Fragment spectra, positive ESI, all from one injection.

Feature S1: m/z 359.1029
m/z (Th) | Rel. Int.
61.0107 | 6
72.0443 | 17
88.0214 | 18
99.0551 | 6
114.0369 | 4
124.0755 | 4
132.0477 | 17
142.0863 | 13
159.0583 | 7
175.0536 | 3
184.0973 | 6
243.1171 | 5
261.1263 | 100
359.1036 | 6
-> [M+H]+ of C11H23N2O7PS, probably Phosphopantetheine, CC(C)(COP(=O)(O)O)C(O)C(=O)NCCC(=O)NCCS. Class: Organic phosphoric acids and derivatives. (p = 0.80). Observed at 2.8 min.
Ranked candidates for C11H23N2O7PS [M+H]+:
- 80% Phosphopantetheine, CC(C)(COP(=O)(O)O)C(O)C(=O)NCCC(=O)NCCS
- 20% other
Peak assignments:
- m/z 61.0107 C2H5S+
- m/z 72.0443 C3H6NO+
- m/z 88.0214 C3H6NS+
- m/z 99.0551 C4H7N2O+
- m/z 132.0477 C5H10NOS+
- m/z 142.0863 C7H12NO2+
- m/z 159.0583 C6H11N2OS+
- m/z 184.0973 C9H14NO3+ loss of C2H10NO4PS
- m/z 243.1171 C9H24O3PS+ loss of C2N2O4
- m/z 261.1263 C11H21N2O3S+ loss of H3PO4
- m/z 359.1036 C11H24N2O7PS+ precursor

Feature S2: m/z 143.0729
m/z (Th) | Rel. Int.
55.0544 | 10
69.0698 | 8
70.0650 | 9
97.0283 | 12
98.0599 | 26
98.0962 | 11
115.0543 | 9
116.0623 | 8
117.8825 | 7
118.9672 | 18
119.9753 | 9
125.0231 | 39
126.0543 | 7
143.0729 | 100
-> Mass differences fit HCN to 116.0623. By mass alone: 115.0543 C9H7+. Observed at 2.8 min.

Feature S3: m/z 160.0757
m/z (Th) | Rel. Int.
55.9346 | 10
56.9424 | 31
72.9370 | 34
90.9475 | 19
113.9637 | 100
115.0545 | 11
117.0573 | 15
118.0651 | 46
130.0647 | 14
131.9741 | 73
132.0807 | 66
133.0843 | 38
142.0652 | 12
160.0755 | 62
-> [M+H]+ of C10H9NO, probably Indole-3-acetaldehyde, O=CCc1c[nH]c2ccccc12. Observed at 2.8 min.

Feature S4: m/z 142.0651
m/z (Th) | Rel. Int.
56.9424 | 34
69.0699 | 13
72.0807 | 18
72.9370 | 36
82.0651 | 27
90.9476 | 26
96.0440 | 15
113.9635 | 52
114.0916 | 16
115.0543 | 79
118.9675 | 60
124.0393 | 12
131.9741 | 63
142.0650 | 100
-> The ion is C10H8N+. This scan alone may not settle the call. Observed at 2.8 min.

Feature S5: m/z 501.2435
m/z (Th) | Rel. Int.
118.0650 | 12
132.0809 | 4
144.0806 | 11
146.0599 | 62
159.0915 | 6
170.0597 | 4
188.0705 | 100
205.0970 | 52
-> Ranked ion formulas (unconfirmed): C23H37N2O10+ 0.76. Under C23H37N2O10+: assigned ions: 205.0970 C11H13N2O2+, 188.0705 C11H10NO2+, 170.0597 C11H8NO+, 159.0915 C10H11N2+, 146.0599 C9H8NO+, 144.0806 C10H10N+, 132.0809 C9H10N+, 118.0650 C8H8N+. Observed at 2.9 min.

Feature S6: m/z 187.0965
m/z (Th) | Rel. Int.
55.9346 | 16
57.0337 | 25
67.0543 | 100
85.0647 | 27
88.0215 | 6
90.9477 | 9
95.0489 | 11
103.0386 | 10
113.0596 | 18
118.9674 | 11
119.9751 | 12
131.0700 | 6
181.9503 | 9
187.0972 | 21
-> Ion C9H15O4+, likely [M+H]+ of C9H14O4; structure open. This scan alone may not settle the call. (p = 0.89). Observed at 2.9 min.
Peak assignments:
- m/z 57.0337 C3H5O+ loss of C6H10O3
- m/z 67.0543 C5H7+ loss of C4H8O4
- m/z 85.0647 C5H9O+ loss of C4H6O3
- m/z 95.0489 C6H7O+ loss of C3H8O3
- m/z 103.0386 C4H7O3+ loss of C5H8O
- m/z 113.0596 C6H9O2+ loss of C3H6O2
- m/z 131.0700 C6H11O3+ loss of C3H4O
- m/z 187.0972 C9H15O4+ precursor

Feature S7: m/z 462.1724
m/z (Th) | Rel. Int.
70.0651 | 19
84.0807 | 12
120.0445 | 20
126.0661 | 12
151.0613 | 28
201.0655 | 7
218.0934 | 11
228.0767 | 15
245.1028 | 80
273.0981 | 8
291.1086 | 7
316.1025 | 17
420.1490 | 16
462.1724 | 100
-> Ranked ion formulas (unconfirmed): C19H32N3O6S2+ 0.13. By mass alone: 151.0613 C6H7N4O+, 126.0661 C5H8N3O+, 84.0807 C5H10N+, 70.0651 C4H8N+. Observed at 2.9 min.

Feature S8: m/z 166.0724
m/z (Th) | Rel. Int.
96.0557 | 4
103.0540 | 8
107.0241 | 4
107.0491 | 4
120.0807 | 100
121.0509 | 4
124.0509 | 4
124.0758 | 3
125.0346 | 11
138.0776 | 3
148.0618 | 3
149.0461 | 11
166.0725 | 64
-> Best ion formula, uncertain: C6H8N5O+. Much of the strong signal is not assigned to this ion. Observed at 2.9 min.

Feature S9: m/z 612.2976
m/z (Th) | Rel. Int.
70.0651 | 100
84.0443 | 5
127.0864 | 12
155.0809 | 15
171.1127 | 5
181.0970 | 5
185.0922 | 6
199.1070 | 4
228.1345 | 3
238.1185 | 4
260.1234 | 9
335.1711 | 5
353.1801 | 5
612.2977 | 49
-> Ion C26H42N7O10+, likely [M+H]+ of C26H41N7O10; structure open. Class: Polypeptides. (p = 0.82). Observed at 2.9 min.
Peak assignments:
- m/z 70.0651 C4H8N+
- m/z 84.0443 C4H6NO+
- m/z 127.0864 C6H11N2O+
- m/z 155.0809 C7H11N2O2+
- m/z 171.1127 C8H15N2O2+
- m/z 181.0970 C9H13N2O2+
- m/z 185.0922 C8H13N2O3+
- m/z 199.1070 C9H15N2O3+
- m/z 260.1234 C10H18N3O5+
- m/z 353.1801 C15H29O9+
- m/z 612.2977 C26H42N7O10+ precursor

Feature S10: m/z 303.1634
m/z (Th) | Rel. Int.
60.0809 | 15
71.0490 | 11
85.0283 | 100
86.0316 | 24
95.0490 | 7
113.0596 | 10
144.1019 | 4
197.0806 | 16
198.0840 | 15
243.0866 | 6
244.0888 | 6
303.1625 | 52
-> Best ion formula, uncertain: C14H24NO6+. What was isolated is the M+1 isotope of that ion. (p = 0.65). Observed at 3.0 min.

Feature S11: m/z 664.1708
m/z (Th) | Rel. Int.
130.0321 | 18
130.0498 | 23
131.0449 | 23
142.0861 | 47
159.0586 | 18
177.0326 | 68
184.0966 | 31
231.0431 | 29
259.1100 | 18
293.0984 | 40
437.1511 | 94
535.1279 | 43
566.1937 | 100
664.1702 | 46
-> Mass differences fit H3PO4 to 566.1937, C5H7NO3 to 535.1279. By mass alone: 142.0861 C7H12NO2+, 130.0498 C5H8NO3+. Observed at 3.0 min.

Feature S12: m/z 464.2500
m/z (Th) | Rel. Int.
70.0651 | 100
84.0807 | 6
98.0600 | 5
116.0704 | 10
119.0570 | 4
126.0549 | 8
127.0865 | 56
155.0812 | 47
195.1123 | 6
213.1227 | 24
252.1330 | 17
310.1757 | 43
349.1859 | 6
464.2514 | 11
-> [M+H]+ of C22H33N5O6; probably NCC(=O)N1CCCC1C(=O)N1CCCC1C(=O)N1CCCC1C(=O)N1CCCC1C(=O)O or a near isomer. Class: Polypeptides. (p = 0.74). Observed at 3.0 min.
Ranked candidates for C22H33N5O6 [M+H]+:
- 74% NCC(=O)N1CCCC1C(=O)N1CCCC1C(=O)N1CCCC1C(=O)N1CCCC1C(=O)O
- 26% other
Peak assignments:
- m/z 70.0651 C4H8N+
- m/z 84.0807 C5H10N+
- m/z 98.0600 C5H8NO+
- m/z 116.0704 C5H10NO2+
- m/z 126.0549 C6H8NO2+
- m/z 127.0865 C6H11N2O+
- m/z 155.0812 C7H11N2O2+
- m/z 195.1123 C10H15N2O2+
- m/z 213.1227 C10H17N2O3+
- m/z 252.1330 C12H18N3O3+
- m/z 310.1757 C15H24N3O4+ loss of C7H10N2O2
- m/z 349.1859 C17H25N4O4+ loss of C5H9NO2
- m/z 464.2514 C22H34N5O6+ precursor

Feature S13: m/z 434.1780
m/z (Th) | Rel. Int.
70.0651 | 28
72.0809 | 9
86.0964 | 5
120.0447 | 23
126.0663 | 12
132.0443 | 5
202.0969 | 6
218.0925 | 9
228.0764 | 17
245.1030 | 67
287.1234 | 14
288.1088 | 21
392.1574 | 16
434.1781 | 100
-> Best ion formula, uncertain: C20H29NNaO8+. Another ion of the same compound would help confirm this. (p = 0.78). Observed at 3.1 min.
Peak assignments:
- m/z 70.0651 C4H8N+
- m/z 72.0809 C4H10N+
- m/z 86.0964 C5H12N+
- m/z 120.0447 C7H6NO+
- m/z 132.0443 C8H6NO+
- m/z 218.0925 C13H14O3+•
- m/z 228.0764 C12H13NaO3+•
- m/z 245.1030 C12H16NNaO3+•
- m/z 434.1781 C20H29NNaO8+ precursor

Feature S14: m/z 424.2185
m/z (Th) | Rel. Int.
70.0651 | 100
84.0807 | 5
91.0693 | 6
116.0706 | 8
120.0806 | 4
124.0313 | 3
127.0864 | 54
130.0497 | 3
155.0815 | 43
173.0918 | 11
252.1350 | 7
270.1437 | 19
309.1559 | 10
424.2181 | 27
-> [M+H]+ of C19H29N5O6; probably NCC(=O)N1CCCC1C(=O)N1CCCC1C(=O)NCC(=O)N1CCCC1C(=O)O or a near isomer. Class: Polypeptides. (p = 0.76). Observed at 3.1 min.
Ranked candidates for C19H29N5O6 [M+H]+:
- 76% NCC(=O)N1CCCC1C(=O)N1CCCC1C(=O)NCC(=O)N1CCCC1C(=O)O
- 4% NCC(=O)N1CCCC1C(=O)N1CCCC1C(=O)N1CCCC1C(=O)NCC(=O)O
- 20% other
Peak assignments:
- m/z 70.0651 C4H8N+
- m/z 84.0807 C5H10N+
- m/z 116.0706 C5H10NO2+
- m/z 127.0864 C6H11N2O+
- m/z 155.0815 C7H11N2O2+
- m/z 173.0918 C7H13N2O3+
- m/z 270.1437 C12H20N3O4+ loss of C7H10N2O2
- m/z 309.1559 C14H21N4O4+ loss of C5H9NO2
- m/z 424.2181 C19H30N5O6+ precursor

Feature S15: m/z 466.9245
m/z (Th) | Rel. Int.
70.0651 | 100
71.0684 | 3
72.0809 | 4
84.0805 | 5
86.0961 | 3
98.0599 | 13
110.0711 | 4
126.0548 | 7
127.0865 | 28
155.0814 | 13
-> By mass alone: 155.0814 C7H11N2O2+, 127.0865 C6H11N2O+, 126.0548 C6H8NO2+, 98.0599 C5H8NO+, 84.0805 C5H10N+, 70.0651 C4H8N+. Observed at 3.1 min.

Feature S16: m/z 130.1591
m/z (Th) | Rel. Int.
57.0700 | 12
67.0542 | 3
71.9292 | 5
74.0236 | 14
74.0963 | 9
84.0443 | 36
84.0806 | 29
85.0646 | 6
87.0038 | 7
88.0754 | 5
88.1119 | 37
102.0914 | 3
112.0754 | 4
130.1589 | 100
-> Best ion formula, uncertain: C8H20N+. Observed at 3.1 min.

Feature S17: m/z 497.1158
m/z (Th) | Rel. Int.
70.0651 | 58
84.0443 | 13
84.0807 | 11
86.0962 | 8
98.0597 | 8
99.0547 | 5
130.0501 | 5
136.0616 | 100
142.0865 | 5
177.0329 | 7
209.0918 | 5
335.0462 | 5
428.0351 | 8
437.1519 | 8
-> Best ion formula, uncertain: C19H26KN2O11+. Another ion of the same compound would help confirm this. Observed at 3.1 min.

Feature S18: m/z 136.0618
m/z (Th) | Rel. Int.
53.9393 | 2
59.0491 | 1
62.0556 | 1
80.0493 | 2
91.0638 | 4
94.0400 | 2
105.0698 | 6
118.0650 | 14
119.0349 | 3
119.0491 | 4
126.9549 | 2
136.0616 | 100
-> The ion is C5H6N5+. Observed at 3.1 min.

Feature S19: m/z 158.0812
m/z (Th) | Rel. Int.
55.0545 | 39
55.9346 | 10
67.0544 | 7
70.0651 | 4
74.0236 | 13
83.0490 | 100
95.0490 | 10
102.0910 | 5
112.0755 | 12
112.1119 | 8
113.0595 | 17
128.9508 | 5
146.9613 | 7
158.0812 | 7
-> Ion C7H12NO3+, likely [M+H]+ of C7H11NO3; structure open. (p = 0.75). Observed at 3.1 min.
Ranked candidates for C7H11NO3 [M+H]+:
- 6% CC(C)=CC(=O)NCC(=O)O
- 4% Tiglylglycine, CC=C(C)C(=O)NCC(=O)O
- 90% other
Peak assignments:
- m/z 55.0545 C4H7+ loss of C3H5NO3
- m/z 67.0544 C5H7+ loss of C2H5NO3
- m/z 70.0651 C4H8N+ loss of C3H4O3
- m/z 74.0236 C2H4NO2+ loss of C5H8O
- m/z 83.0490 C5H7O+ loss of C2H5NO2
- m/z 95.0490 C6H7O+ loss of CH5NO2
- m/z 102.0910 C5H12NO+ loss of C2O2
- m/z 112.0755 C6H10NO+ loss of CH2O2
- m/z 113.0595 C6H9O2+ loss of CH3NO
- m/z 158.0812 C7H12NO3+ precursor

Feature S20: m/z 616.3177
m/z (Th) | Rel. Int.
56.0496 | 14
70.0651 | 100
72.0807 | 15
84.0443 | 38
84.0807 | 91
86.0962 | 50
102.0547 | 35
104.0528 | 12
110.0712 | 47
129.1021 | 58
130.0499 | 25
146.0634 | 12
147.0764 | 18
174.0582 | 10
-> Best ion formula, uncertain: C27H46N5O11+. Another ion of the same compound would help confirm this. (p = 0.65). Observed at 3.2 min.
Peak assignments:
- m/z 56.0496 C3H6N+
- m/z 70.0651 C4H8N+
- m/z 72.0807 C4H10N+
- m/z 84.0443 C4H6NO+
- m/z 84.0807 C5H10N+
- m/z 86.0962 C5H12N+
- m/z 102.0547 C4H8NO2+
- m/z 110.0712 C5H8N3+
- m/z 130.0499 C5H8NO3+
- m/z 147.0764 C5H11N2O3+

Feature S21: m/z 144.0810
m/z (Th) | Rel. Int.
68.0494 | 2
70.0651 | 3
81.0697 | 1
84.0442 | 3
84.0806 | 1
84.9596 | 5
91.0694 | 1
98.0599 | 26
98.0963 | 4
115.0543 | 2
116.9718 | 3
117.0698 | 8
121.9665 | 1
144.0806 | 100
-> The ion is C10H10N+. Observed at 3.2 min.

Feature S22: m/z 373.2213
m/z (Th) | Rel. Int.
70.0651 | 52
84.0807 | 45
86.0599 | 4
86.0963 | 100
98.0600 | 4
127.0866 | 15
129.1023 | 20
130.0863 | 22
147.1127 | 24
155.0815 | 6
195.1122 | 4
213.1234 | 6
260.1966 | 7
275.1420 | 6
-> By mass alone: 155.0815 C7H11N2O2+, 147.1127 C6H15N2O2+, 130.0863 C6H12NO2+, 127.0866 C6H11N2O+, 86.0963 C5H12N+, 84.0807 C5H10N+, 70.0651 C4H8N+. Observed at 3.2 min.

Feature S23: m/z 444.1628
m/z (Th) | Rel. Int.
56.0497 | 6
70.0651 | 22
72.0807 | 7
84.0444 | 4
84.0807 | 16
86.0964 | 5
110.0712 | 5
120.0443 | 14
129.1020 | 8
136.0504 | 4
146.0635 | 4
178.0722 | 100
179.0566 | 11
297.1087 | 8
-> Tentatively Dihydrofolic acid, Nc1nc(=O)c2c([nH]1)NCC(CNc1ccc(C(=O)NC(CCC(=O)O)C(=O)O)cc1)=N2 (C19H21N7O6, [M+H]+). Class: Carboxylic acids and derivatives. (p = 0.70). Observed at 3.2 min.
Ranked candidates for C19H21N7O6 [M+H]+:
- 70% Dihydrofolic acid, Nc1nc(=O)c2c([nH]1)NCC(CNc1ccc(C(=O)NC(CCC(=O)O)C(=O)O)cc1)=N2
- 30% other
Peak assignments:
- m/z 56.0497 C3H6N+
- m/z 70.0651 C4H8N+
- m/z 72.0807 C4H10N+
- m/z 84.0444 C4H6NO+
- m/z 84.0807 C5H10N+
- m/z 86.0964 C5H12N+
- m/z 110.0712 C5H8N3+
- m/z 120.0443 C7H6NO+
- m/z 136.0504 C6H6N3O+
- m/z 178.0722 C7H8N5O+
- m/z 179.0566 C7H7N4O2+

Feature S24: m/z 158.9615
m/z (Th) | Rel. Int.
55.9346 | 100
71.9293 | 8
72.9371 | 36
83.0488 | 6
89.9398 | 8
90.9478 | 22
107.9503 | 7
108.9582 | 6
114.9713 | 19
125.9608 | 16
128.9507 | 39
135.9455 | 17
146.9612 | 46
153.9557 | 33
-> Likely inorganic or metal-containing ion. (p = 0.80). Observed at 3.2 min.

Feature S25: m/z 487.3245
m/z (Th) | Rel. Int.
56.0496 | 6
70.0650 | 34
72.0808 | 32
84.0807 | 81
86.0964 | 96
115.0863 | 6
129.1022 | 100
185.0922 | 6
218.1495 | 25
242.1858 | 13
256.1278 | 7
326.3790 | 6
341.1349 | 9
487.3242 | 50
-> Best ion formula, uncertain: C22H43N6O6+. (p = 0.54). Observed at 3.2 min.
Peak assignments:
- m/z 56.0496 C3H6N+
- m/z 70.0650 C4H8N+
- m/z 72.0808 C4H10N+
- m/z 84.0807 C5H10N+
- m/z 86.0964 C5H12N+
- m/z 115.0863 C5H11N2O+
- m/z 185.0922 C8H13N2O3+
- m/z 218.1495 C9H20N3O3+
- m/z 242.1858 C12H24N3O2+
- m/z 487.3242 C22H43N6O6+ precursor

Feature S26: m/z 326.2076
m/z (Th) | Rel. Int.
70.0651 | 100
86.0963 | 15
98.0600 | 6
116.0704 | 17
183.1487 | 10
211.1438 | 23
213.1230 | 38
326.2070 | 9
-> [M+H]+ of C16H27N3O4; a weak lead is Ile-Pro-Pro, CCC(C)C(N)C(=O)N1CCCC1C(=O)N1CCCC1C(=O)O or something close to it. Class: Polypeptides. (p = 0.57). Observed at 3.2 min.
Ranked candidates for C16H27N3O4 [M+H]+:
- 57% Ile-Pro-Pro, CCC(C)C(N)C(=O)N1CCCC1C(=O)N1CCCC1C(=O)O
- 13% Leu-Pro-Pro, CC(C)CC(N)C(=O)N1CCCC1C(=O)N1CCCC1C(=O)O
- 30% other
Peak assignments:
- m/z 70.0651 C4H8N+
- m/z 86.0963 C5H12N+
- m/z 98.0600 C5H8NO+
- m/z 116.0704 C5H10NO2+
- m/z 183.1487 C10H19N2O+ loss of C6H9NO3
- m/z 211.1438 C11H19N2O2+ loss of C5H9NO2
- m/z 213.1230 C10H17N2O3+ loss of C6H11NO
- m/z 326.2070 C16H28N3O4+ precursor

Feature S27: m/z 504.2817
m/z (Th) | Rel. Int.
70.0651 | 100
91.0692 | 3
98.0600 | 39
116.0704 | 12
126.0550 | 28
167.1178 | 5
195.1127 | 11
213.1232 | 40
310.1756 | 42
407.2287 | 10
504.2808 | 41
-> [M+H]+ of C25H37N5O6; probably O=C(O)C1CCCN1C(=O)C1CCCN1C(=O)C1CCCN1C(=O)C1CCCN1C(=O)C1CCCN1 or a near isomer. (p = 0.79). Observed at 3.2 min.
Ranked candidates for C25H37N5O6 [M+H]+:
- 79% O=C(O)C1CCCN1C(=O)C1CCCN1C(=O)C1CCCN1C(=O)C1CCCN1C(=O)C1CCCN1
- 21% other
Peak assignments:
- m/z 70.0651 C4H8N+
- m/z 98.0600 C5H8NO+
- m/z 116.0704 C5H10NO2+
- m/z 126.0550 C6H8NO2+
- m/z 167.1178 C9H15N2O+
- m/z 195.1127 C10H15N2O2+
- m/z 213.1232 C10H17N2O3+
- m/z 310.1756 C15H24N3O4+ loss of C10H14N2O2
- m/z 407.2287 C20H31N4O5+ loss of C5H7NO
- m/z 504.2808 C25H38N5O6+ precursor

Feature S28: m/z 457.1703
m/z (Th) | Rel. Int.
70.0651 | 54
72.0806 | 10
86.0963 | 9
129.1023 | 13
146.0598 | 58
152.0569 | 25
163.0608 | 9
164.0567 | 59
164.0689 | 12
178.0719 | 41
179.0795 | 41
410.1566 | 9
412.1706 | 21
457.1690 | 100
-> By mass alone: 164.0567 C6H6N5O+, 86.0963 C5H12N+, 72.0806 C4H10N+, 70.0651 C4H8N+. Observed at 3.3 min.

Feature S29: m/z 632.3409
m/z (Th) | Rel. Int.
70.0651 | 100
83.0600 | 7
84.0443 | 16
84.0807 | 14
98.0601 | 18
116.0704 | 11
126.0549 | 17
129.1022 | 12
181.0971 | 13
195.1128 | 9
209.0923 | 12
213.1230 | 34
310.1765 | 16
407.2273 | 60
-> By mass alone: 126.0549 C6H8NO2+, 116.0704 C5H10NO2+, 98.0601 C5H8NO+, 84.0807 C5H10N+, 84.0443 C4H6NO+, 83.0600 C4H7N2+, 70.0651 C4H8N+. Observed at 3.3 min.

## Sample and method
Organism: Mus musculus
Instrument: Q Exactive
Study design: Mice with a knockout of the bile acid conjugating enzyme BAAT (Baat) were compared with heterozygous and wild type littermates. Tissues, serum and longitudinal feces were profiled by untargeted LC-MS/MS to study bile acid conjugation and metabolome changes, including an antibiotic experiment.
This injection: extract: 70% methanol; material: liver
Study: BAAT knockout mouse metabolome
